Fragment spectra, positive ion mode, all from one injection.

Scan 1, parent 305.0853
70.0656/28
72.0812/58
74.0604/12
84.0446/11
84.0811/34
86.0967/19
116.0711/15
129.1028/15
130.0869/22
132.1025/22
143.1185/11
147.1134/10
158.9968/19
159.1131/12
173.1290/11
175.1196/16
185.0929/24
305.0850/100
Small ions: 130.0869 C6H12NO2+, 116.0711 C5H10NO2+, 86.0967 C5H12N+, 84.0811 C5H10N+, 84.0446 C4H6NO+, 74.0604 C3H8NO+, 72.0812 C4H10N+, 70.0656 C4H8N+. Often a marker: 86.0967 (leucine or isoleucine immonium), 84.0811 (lysine or pipecolate immonium), 84.0446 (glutamate or glutamine fragment); isomers are possible. Observed at 20 s.

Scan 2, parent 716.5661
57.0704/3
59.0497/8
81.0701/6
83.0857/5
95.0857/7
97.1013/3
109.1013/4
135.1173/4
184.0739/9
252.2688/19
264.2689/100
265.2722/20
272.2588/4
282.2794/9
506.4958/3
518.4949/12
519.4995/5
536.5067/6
Probably HexCer 34:1;O3, C40H77NO9, as [M+H]+. Observed at 390 s.
Peak formulas, by exact mass: 536.5067 = C34H66NO3+ (C6H12O6 lost) | 518.4949 = C34H64NO2+ (C6H14O7 lost) | 282.2794 = C18H36NO+ | 264.2689 = C18H34N+ | 252.2688 = C17H34N+ | 95.0857 = C7H11+ | 83.0857 = C6H11+ | 81.0701 = C6H9+ | 59.0497 = C3H7O+

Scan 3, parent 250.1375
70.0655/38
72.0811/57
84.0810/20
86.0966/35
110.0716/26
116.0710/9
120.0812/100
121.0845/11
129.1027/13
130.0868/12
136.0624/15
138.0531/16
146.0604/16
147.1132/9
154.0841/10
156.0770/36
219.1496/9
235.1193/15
Tentative formulas, best first: C13H20N3S+ (47% of fragment height). Small ions: 120.0812 C8H10N+, 110.0716 C5H8N3+, 86.0966 C5H12N+, 84.0810 C5H10N+, 72.0811 C4H10N+, 70.0655 C4H8N+. Often a marker: 120.0812 (phenylalanine immonium), 110.0716 (histidine immonium), 86.0966 (leucine or isoleucine immonium); isomers are possible. Observed at 57 s.

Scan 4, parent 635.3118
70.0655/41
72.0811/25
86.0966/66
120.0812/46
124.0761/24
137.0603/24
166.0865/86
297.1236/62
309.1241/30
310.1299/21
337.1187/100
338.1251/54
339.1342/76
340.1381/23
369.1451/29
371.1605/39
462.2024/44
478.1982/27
Small ions: 137.0603 C8H9O2+, 124.0761 C7H10NO+, 120.0812 C8H10N+, 86.0966 C5H12N+, 72.0811 C4H10N+, 70.0655 C4H8N+. Often a marker: 120.0812 (phenylalanine immonium), 86.0966 (leucine or isoleucine immonium), 70.0655 (proline immonium); isomers are possible. Observed at 203 s.

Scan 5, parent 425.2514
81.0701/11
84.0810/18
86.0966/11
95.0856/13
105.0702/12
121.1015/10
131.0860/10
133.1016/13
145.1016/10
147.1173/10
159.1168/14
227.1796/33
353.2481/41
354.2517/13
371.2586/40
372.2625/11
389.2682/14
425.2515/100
Small ions: 159.1168 C12H15+, 147.1173 C11H15+, 145.1016 C11H13+, 133.1016 C10H13+, 131.0860 C10H11+, 121.1015 C9H13+, 105.0702 C8H9+, 95.0856 C7H11+, 86.0966 C5H12N+, 84.0810 C5H10N+, 81.0701 C6H9+. Often a marker: 86.0966 (leucine or isoleucine immonium), 84.0810 (lysine or pipecolate immonium); isomers are possible. Observed at 211 s.

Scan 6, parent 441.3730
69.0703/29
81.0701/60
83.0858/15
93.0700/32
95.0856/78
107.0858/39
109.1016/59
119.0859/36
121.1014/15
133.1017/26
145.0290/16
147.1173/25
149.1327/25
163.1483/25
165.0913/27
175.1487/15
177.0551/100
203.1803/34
The ion is C30H49O2+. Class: Prenol lipids. Observed at 366 s.
Peak formulas, by exact mass: 203.1803 = C15H23+ | 175.1487 = C13H19+ | 165.0913 = C10H13O2+ | 163.1483 = C12H19+ | 149.1327 = C11H17+ | 147.1173 = C11H15+ | 145.0290 = C9H5O2+ | 133.1017 = C10H13+ | 121.1014 = C9H13+ | 119.0859 = C9H11+ | 109.1016 = C8H13+ | 107.0858 = C8H11+ | 95.0856 = C7H11+ | 93.0700 = C7H9+ | 83.0858 = C6H11+ | 81.0701 = C6H9+ | 69.0703 = C5H9+

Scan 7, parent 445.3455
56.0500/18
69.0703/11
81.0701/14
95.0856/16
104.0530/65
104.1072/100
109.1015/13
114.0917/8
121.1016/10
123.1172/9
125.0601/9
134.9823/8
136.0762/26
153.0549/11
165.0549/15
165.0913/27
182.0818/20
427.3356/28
Ion formula probably C24H49N2O3S+. This scan alone may not settle the call. Observed at 331 s.
Structure candidates for C24H48N2O3S [M+H]+, most likely first: 11% CCCCCCCCCCCCCC(=O)NC(CCSC)C(=O)NC(CO)C(C)C (in silico) | 89% not listed
Peak formulas, by exact mass: 427.3356 = C24H47N2O2S+ (H2O lost) | 182.0818 = C9H12NO3+ | 165.0913 = C10H13O2+ | 165.0549 = C9H9O3+ | 153.0549 = C8H9O3+ | 136.0762 = C8H10NO+ | 125.0601 = C7H9O2+ | 123.1172 = C9H15+ | 121.1016 = C9H13+ | 114.0917 = C6H12NO+ | 109.1015 = C8H13+ | 104.1072 = C5H14NO+ | 104.0530 = C4H10NS+ | 95.0856 = C7H11+ | 81.0701 = C6H9+ | 69.0703 = C5H9+ | 56.0500 = C3H6N+

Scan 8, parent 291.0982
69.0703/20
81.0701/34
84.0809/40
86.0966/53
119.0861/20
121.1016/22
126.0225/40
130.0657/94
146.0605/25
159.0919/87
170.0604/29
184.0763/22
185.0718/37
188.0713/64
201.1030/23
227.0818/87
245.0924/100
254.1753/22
Tentatively Malonyltryptophan, O=C(O)CC(=O)NC(Cc1c[nH]c2ccccc12)C(=O)O (C14H14N2O5, [M+H]+). Class: Carboxylic acids and derivatives. Observed at 147 s.
Structure candidates for C14H14N2O5 [M+H]+, most likely first: 57% Malonyltryptophan, O=C(O)CC(=O)NC(Cc1c[nH]c2ccccc12)C(=O)O | 43% not listed
Peak formulas, by exact mass: 245.0924 = C13H13N2O3+ (CH2O2 lost) | 227.0818 = C13H11N2O2+ (CH2O2 + H2O lost) | 201.1030 = C12H13N2O+ (C2H2O4 lost) | 188.0713 = C11H10NO2+ (C3H5NO3 lost) | 185.0718 = C11H9N2O+ (C3H6O4 lost) | 184.0763 = C12H10NO+ (C2H5NO4 lost) | 170.0604 = C11H8NO+ (C3H7NO4 lost) | 159.0919 = C10H11N2+ (C4H4O5 lost) | 146.0605 = C9H8NO+ (C5H7NO4 lost) | 130.0657 = C9H8N+ (C5H7NO5 lost) | 119.0861 = C9H11+ (C5H4N2O5 lost) | 84.0809 = C5H10N+ | 81.0701 = C6H9+ | 69.0703 = C5H9+

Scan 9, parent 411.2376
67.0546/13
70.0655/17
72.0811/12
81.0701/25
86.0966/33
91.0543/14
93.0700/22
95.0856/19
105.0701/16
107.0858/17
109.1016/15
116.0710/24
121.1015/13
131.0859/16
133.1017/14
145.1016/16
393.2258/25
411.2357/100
Small ions: 145.1016 C11H13+, 133.1017 C10H13+, 131.0859 C10H11+, 121.1015 C9H13+, 116.0710 C5H10NO2+, 109.1016 C8H13+, 107.0858 C8H11+, 105.0701 C8H9+, 95.0856 C7H11+, 93.0700 C7H9+, 91.0543 C7H7+, 86.0966 C5H12N+, 81.0701 C6H9+, 72.0811 C4H10N+, 70.0655 C4H8N+, 67.0546 C5H7+. Often a marker: 91.0543 (benzyl or tropylium), 86.0966 (leucine or isoleucine immonium), 70.0655 (proline immonium); isomers are possible. Observed at 207 s.

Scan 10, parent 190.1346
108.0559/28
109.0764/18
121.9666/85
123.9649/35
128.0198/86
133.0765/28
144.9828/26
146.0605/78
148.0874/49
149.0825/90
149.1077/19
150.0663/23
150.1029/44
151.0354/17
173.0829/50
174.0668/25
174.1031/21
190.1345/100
Ion formula probably C11H16N3+. The call may need more than this one scan. Observed at 464 s.

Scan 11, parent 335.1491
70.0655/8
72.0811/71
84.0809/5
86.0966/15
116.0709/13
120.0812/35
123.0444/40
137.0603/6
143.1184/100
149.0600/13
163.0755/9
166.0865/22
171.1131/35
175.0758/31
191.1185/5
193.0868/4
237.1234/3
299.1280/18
Mass differences fit 2 H2O to 299.1280. Small ions: 171.1131 C8H15N2O2+, 143.1184 C7H15N2O+, 137.0603 C8H9O2+, 123.0444 C7H7O2+, 120.0812 C8H10N+, 116.0709 C5H10NO2+, 86.0966 C5H12N+, 72.0811 C4H10N+, 70.0655 C4H8N+. Often a marker: 120.0812 (phenylalanine immonium), 86.0966 (leucine or isoleucine immonium); isomers are possible. Observed at 124 s.

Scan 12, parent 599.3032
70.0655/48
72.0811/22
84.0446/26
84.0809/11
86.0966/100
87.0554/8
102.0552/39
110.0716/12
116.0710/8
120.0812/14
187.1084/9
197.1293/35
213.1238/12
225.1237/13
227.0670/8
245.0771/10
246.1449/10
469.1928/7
Small ions: 120.0812 C8H10N+, 116.0710 C5H10NO2+, 110.0716 C5H8N3+, 102.0552 C4H8NO2+, 87.0554 C3H7N2O+, 86.0966 C5H12N+, 84.0809 C5H10N+, 84.0446 C4H6NO+, 72.0811 C4H10N+, 70.0655 C4H8N+. Often a marker: 86.0966 (leucine or isoleucine immonium), 84.0446 (glutamate or glutamine fragment), 70.0655 (proline immonium); isomers are possible. Observed at 162 s.

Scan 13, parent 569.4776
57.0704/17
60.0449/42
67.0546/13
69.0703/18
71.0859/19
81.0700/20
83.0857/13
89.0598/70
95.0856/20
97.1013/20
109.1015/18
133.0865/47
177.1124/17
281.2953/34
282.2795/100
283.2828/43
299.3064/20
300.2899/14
Small ions: 133.0865 C6H13O3+, 109.1015 C8H13+, 97.1013 C7H13+, 95.0856 C7H11+, 89.0598 C4H9O2+, 83.0857 C6H11+, 81.0700 C6H9+, 71.0859 C5H11+, 69.0703 C5H9+, 67.0546 C5H7+, 60.0449 C2H6NO+, 57.0704 C4H9+. Often a marker: 133.0865 (polyethylene glycol unit), 89.0598 (polyethylene glycol unit); isomers are possible. Observed at 367 s.

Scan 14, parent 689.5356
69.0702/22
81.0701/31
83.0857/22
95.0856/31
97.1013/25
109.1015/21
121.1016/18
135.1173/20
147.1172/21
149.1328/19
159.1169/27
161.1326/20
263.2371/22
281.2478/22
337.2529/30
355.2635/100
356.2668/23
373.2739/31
Tentative formulas, best first: C42H73O7+ (95% of fragment height). Top candidate: [M+H]+ of C42H72O7. Assuming C42H73O7+: main product ions: 373.2739 C24H37O3+, 355.2635 C24H35O2+, 337.2529 C24H33O+, 281.2478 C18H33O2+, 263.2371 C18H31O+, 161.1326 C12H17+, 159.1169 C12H15+, 149.1328 C11H17+, 147.1172 C11H15+, 135.1173 C10H15+, 121.1016 C9H13+, 109.1015 C8H13+, 97.1013 C7H13+, 95.0856 C7H11+, 83.0857 C6H11+, 81.0701 C6H9+, 69.0702 C5H9+. Observed at 352 s.

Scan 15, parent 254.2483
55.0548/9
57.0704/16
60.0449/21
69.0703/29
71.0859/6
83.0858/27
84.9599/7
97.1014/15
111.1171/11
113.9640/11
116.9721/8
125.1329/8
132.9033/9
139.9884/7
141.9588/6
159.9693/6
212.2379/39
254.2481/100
Ion C16H32NO+, likely [M+H]+ of C16H31NO; structure open. Observed at 466 s.
Peak formulas, by exact mass: 254.2481 = C16H32NO+ (precursor) | 212.2379 = C14H30N+ (C2H2O lost) | 125.1329 = C9H17+ (C7H15NO lost) | 111.1171 = C8H15+ (C8H17NO lost) | 97.1014 = C7H13+ (C9H19NO lost) | 83.0858 = C6H11+ (C10H21NO lost) | 71.0859 = C5H11+ (C11H21NO lost) | 69.0703 = C5H9+ (C11H23NO lost) | 60.0449 = C2H6NO+ (C14H26 lost) | 57.0704 = C4H9+ (C12H23NO lost) | 55.0548 = C4H7+ (C12H25NO lost)

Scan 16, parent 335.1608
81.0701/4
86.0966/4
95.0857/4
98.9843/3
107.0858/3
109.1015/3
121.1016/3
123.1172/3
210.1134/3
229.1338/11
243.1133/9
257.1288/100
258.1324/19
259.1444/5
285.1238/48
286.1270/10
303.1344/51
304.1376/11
Ion C17H23N2O5+, likely [M+H]+ of C17H22N2O5; structure open. Observed at 179 s.
Peak formulas, by exact mass: 303.1344 = C16H19N2O4+ (CH4O lost) | 285.1238 = C16H17N2O3+ (CH6O2 lost) | 259.1444 = C15H19N2O2+ (C2H4O3 lost) | 257.1288 = C15H17N2O2+ (C2H6O3 lost) | 243.1133 = C14H15N2O2+ (C3H8O3 lost) | 229.1338 = C14H17N2O+ (C3H6O4 lost) | 86.0966 = C5H12N+ | 81.0701 = C6H9+

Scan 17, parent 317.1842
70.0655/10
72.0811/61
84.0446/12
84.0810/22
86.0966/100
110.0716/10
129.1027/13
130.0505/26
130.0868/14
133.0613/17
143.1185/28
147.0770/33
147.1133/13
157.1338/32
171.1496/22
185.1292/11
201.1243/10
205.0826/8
Small ions: 171.1496 C9H19N2O+, 157.1338 C8H17N2O+, 147.1133 C6H15N2O2+, 147.0770 C5H11N2O3+, 143.1185 C7H15N2O+, 130.0868 C6H12NO2+, 130.0505 C5H8NO3+, 129.1027 C6H13N2O+, 110.0716 C5H8N3+, 86.0966 C5H12N+, 84.0810 C5H10N+, 84.0446 C4H6NO+, 72.0811 C4H10N+, 70.0655 C4H8N+. Often a marker: 86.0966 (leucine or isoleucine immonium), 84.0810 (lysine or pipecolate immonium); isomers are possible. Observed at 27 s.

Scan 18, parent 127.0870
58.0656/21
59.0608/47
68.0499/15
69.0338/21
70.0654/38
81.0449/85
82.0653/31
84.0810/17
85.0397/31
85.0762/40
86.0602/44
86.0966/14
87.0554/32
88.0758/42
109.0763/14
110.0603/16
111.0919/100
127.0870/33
The ion is C6H11N2O+. Observed at 403 s.
Peak formulas, by exact mass: 127.0870 = C6H11N2O+ (precursor) | 110.0603 = C6H8NO+ (NH3 lost) | 109.0763 = C6H9N2+ (H2O lost) | 88.0758 = C4H10NO+ (C2HN lost) | 87.0554 = C3H7N2O+ (C3H4 lost) | 86.0602 = C4H8NO+ (C2H3N lost) | 85.0762 = C4H9N2+ (C2H2O lost) | 85.0397 = C3H5N2O+ (C3H6 lost) | 84.0810 = C5H10N+ (HNCO lost) | 82.0653 = C5H8N+ (CH3NO lost) | 81.0449 = C4H5N2+ (C2H6O lost) | 70.0654 = C4H8N+ (C2H3NO lost) | 69.0338 = C4H5O+ (C2H6N2 lost) | 68.0499 = C4H6N+ (C2H5NO lost) | 59.0608 = C2H7N2+ (C4H4O lost) | 58.0656 = C3H8N+ (C3H3NO lost)

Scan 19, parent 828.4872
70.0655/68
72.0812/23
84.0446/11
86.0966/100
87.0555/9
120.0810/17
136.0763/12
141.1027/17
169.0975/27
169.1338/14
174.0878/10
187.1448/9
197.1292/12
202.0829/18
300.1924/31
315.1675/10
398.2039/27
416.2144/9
Small ions: 174.0878 C6H12N3O3+, 169.1338 C9H17N2O+, 169.0975 C8H13N2O2+, 141.1027 C7H13N2O+, 136.0763 C8H10NO+, 120.0810 C8H10N+, 87.0555 C3H7N2O+, 86.0966 C5H12N+, 84.0446 C4H6NO+, 72.0812 C4H10N+, 70.0655 C4H8N+. Often a marker: 120.0810 (phenylalanine immonium), 70.0655 (proline immonium); isomers are possible. Observed at 181 s.

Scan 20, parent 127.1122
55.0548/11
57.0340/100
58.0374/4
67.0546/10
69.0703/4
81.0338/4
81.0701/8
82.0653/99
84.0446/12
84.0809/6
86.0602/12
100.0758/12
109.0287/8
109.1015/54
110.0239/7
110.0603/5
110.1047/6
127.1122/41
Ion C8H15O+, likely [M+H]+ of C8H14O; structure open. Observed at 128 s.
Structure candidates for C8H14O [M+H]+, most likely first: 47% octenal, CCCCCC=CC=O | 5% Oct-1-en-3-one, C=CC(=O)CCCCC | 4% 5-methylhept-2-enal, CCC(C)CC=CC=O | 3% 4-ethylhex-2-enal, CCC(C=CC=O)CC | 41% not listed
Peak formulas, by exact mass: 127.1122 = C8H15O+ (precursor) | 109.1015 = C8H13+ (H2O lost) | 81.0701 = C6H9+ (C2H6O lost) | 67.0546 = C5H7+ (C3H8O lost) | 57.0340 = C3H5O+ (C5H10 lost) | 55.0548 = C4H7+ (C4H8O lost)

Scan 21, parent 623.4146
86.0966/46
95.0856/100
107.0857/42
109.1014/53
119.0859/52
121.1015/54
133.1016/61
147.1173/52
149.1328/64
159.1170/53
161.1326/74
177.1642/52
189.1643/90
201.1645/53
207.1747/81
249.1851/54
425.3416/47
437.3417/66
Small ions: 161.1326 C12H17+, 159.1170 C12H15+, 149.1328 C11H17+, 147.1173 C11H15+, 133.1016 C10H13+, 121.1015 C9H13+, 119.0859 C9H11+, 109.1014 C8H13+, 107.0857 C8H11+, 95.0856 C7H11+, 86.0966 C5H12N+. Often a marker: 86.0966 (leucine or isoleucine immonium); isomers are possible. Observed at 224 s.

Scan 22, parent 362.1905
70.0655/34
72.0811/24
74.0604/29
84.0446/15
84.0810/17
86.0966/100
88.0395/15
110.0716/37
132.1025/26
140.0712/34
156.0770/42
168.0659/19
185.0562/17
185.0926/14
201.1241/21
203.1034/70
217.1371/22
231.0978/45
Tentatively Thr-Glu-Ile, CCC(C)C(NC(=O)C(CCC(=O)O)NC(=O)C(N)C(C)O)C(=O)O or a related isomer (C15H27N3O7, [M+H]+). Observed at 77 s.
Peak formulas, by exact mass: 231.0978 = C9H15N2O5+ (C6H13NO2 lost) | 203.1034 = C8H15N2O4+ (C7H13NO3 lost) | 201.1241 = C9H17N2O3+ (C6H11NO4 lost) | 185.0926 = C8H13N2O3+ (C7H15NO4 lost) | 185.0562 = C7H9N2O4+ (C8H19NO3 lost) | 168.0659 = C8H10NO3+ (C7H18N2O4 lost) | 156.0770 = C6H10N3O2+ | 140.0712 = C7H10NO2+ | 132.1025 = C6H14NO2+ | 110.0716 = C5H8N3+ | 88.0395 = C3H6NO2+ | 86.0966 = C5H12N+ | 84.0810 = C5H10N+ | 84.0446 = C4H6NO+ | 74.0604 = C3H8NO+ | 72.0811 = C4H10N+ | 70.0655 = C4H8N+

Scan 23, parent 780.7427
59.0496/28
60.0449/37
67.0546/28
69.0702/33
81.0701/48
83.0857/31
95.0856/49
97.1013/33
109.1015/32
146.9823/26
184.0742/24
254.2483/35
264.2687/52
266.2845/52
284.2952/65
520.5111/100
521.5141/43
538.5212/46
Tentatively CCCCCCCCCCCCCCCC(O)C(CO)NC(=O)CC(CCCCCCCCCCCCC)OC(=O)CCCCCCCCCCCCCC or a related isomer (C49H97NO5, [M+H]+). Class: Fatty Acyls. Observed at 360 s.
Structure candidates for C49H97NO5 [M+H]+, most likely first: 41% CCCCCCCCCCCCCCCC(O)C(CO)NC(=O)CC(CCCCCCCCCCCCC)OC(=O)CCCCCCCCCCCCCC | 59% not listed
Peak formulas, by exact mass: 538.5212 = C34H68NO3+ | 520.5111 = C34H66NO2+ | 284.2952 = C18H38NO+ | 266.2845 = C18H36N+ | 264.2687 = C18H34N+ | 254.2483 = C16H32NO+ | 184.0742 = C9H12O4+• | 109.1015 = C8H13+ | 97.1013 = C7H13+ | 95.0856 = C7H11+ | 83.0857 = C6H11+ | 81.0701 = C6H9+ | 69.0702 = C5H9+ | 67.0546 = C5H7+ | 60.0449 = C2H6NO+ | 59.0496 = C3H7O+

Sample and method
Source: Mus musculus
MS platform: Q-Exactive
Preparation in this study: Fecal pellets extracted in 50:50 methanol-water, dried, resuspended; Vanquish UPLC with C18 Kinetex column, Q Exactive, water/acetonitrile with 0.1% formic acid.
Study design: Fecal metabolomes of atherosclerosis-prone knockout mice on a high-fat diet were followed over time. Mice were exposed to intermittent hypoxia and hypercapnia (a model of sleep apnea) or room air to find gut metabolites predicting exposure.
Sample: material: feces
Data set: assorted dataset
MassIVE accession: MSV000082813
